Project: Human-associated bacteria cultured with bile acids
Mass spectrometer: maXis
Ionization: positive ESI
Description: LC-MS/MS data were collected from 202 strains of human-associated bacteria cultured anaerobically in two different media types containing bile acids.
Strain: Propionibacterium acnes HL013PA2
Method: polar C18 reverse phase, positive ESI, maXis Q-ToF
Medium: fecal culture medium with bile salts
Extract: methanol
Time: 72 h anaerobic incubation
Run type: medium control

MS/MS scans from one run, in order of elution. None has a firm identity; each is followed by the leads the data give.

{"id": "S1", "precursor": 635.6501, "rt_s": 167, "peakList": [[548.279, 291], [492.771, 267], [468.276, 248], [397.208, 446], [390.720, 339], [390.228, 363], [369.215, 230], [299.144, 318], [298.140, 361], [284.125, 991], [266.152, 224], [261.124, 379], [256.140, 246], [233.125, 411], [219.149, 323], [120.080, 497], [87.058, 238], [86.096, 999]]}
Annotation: Fragments with one fitting formula: 120.080 C8H10N+, 86.096 C5H12N+. Often a marker: 120.080 (phenylalanine immonium), 86.096 (leucine or isoleucine immonium); isomers are possible.

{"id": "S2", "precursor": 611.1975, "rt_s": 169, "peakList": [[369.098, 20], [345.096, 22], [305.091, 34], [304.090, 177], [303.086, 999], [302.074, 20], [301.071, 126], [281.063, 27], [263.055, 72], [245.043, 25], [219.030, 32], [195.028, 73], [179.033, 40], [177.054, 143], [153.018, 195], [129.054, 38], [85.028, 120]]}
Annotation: [M+H]+ of C28H34O15; a weak lead is Hesperidin, COc1ccc(C2CC(=O)c3c(O)cc(OC4OC(COC5OC(C)C(O)C(O)C5O)C(O)C(O)C4O)cc3O2)cc1O or something close to it. Class: Flavonoids. Confidence 0.52.
Structure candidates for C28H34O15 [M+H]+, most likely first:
Hesperidin, COc1ccc(C2CC(=O)c3c(O)cc(OC4OC(COC5OC(C)C(O)C(O)C5O)C(O)C(O)C4O)cc3O2)cc1O (0.52)
Neohesperidin, COc1ccc(C2CC(=O)c3c(O)cc(OC4OC(CO)C(O)C(O)C4OC4OC(C)C(O)C(O)C4O)cc3O2)cc1O (0.15)
something else (0.33)
Annotated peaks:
85.028: C4H5O2+
153.018: C7H5O4+
177.054: C10H9O3+
179.033: C9H7O4+
195.028: C9H7O5+
263.055: C13H11O6+
301.071: C16H13O6+
303.086: C16H15O6+

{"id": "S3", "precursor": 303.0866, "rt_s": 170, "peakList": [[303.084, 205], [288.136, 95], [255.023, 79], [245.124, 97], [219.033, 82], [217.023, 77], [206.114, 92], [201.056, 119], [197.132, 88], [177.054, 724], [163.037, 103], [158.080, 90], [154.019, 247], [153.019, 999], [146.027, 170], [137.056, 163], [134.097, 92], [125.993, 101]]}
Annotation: The ion is C16H15O6+. Possibly formed in the source.

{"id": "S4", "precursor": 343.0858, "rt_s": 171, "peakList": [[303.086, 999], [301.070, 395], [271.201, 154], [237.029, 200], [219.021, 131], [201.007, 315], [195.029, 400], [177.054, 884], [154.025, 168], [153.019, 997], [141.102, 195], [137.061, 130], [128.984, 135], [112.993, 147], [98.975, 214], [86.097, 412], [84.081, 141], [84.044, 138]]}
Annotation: Fragments with one fitting formula: 141.102 C7H13N2O+, 86.097 C5H12N+, 84.081 C5H10N+, 84.044 C4H6NO+. Often a marker: 86.097 (leucine or isoleucine immonium); isomers are possible.

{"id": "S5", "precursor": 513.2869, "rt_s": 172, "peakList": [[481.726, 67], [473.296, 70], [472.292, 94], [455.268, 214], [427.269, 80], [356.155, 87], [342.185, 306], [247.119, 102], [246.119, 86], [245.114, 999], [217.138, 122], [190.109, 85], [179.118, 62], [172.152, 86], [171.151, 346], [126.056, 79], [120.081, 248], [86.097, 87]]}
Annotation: Fragments with one fitting formula: 120.081 C8H10N+, 86.097 C5H12N+. Often a marker: 120.081 (phenylalanine immonium); isomers are possible.

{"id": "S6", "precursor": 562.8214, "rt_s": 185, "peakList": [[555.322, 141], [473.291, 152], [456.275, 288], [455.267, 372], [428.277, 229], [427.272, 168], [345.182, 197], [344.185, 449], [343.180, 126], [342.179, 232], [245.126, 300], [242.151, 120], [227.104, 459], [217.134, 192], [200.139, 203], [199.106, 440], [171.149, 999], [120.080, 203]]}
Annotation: Fragments with one fitting formula: 171.149 C9H19N2O+, 120.080 C8H10N+. Often a marker: 120.080 (phenylalanine immonium); isomers are possible.

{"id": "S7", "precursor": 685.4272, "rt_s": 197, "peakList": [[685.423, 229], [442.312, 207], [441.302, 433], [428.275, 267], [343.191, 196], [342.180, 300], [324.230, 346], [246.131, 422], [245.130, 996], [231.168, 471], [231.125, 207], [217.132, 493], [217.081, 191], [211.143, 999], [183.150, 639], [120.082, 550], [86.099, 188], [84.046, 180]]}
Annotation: Best ion formula, uncertain: C36H57N6O7+. Confidence 0.58.
Structure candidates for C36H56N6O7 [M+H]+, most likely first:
CCC(C)C(NC(=O)C(NC(=O)C1CCCN1C(=O)C(Cc1ccccc1)NC(=O)C1CCCN1)C(C)CC)C(=O)NC(C(=O)O)C(C)C (0.33)
something else (0.67)
Annotated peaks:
211.143: C11H19N2O2+
217.081: C8H13N2O5+
231.125: C12H15N4O+
342.180: C19H24N3O3+
428.275: C21H38N3O6+
441.302: C17H41N6O7+
442.312: C31H40NO+
685.423: precursor

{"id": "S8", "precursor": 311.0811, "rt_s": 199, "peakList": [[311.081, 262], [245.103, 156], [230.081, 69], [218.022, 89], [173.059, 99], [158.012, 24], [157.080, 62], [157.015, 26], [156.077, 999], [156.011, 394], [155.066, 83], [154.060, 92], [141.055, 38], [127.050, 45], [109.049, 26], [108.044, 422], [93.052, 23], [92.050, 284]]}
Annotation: [M+H]+ of C12H14N4O4S, probably Sulfadimethoxine, COc1cc(NS(=O)(=O)c2ccc(N)cc2)nc(OC)n1. Confidence 0.79.
Structure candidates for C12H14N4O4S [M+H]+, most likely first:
Sulfadimethoxine, COc1cc(NS(=O)(=O)c2ccc(N)cc2)nc(OC)n1 (0.79)
sulphamoprine, COc1cc(OC)nc(NS(=O)(=O)c2ccc(N)cc2)n1 (0.09)
Sulfadoxine, COc1ncnc(NS(=O)(=O)c2ccc(N)cc2)c1OC (0.05)
something else (0.07)
Annotated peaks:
92.050: C6H6N+ from *c1ccc(N)cc1
108.044: C6H6NO+
127.050: C5H7N2O2+ loss of C7H8N2O2S
154.060: C6H8N3O2+ from *Nc1cc(OC)nc(OC)n1
156.011: C6H6NO2S+ from *S(=O)(=O)c1ccc(N)cc1
156.077: C6H10N3O2+ from *Nc1cc(OC)nc(OC)n1
218.022: C6H8N3O4S+ from *S(=O)(=O)Nc1cc(OC)nc(OC)n1
245.103: C12H13N4O2+ loss of H2O2S
311.081: precursor
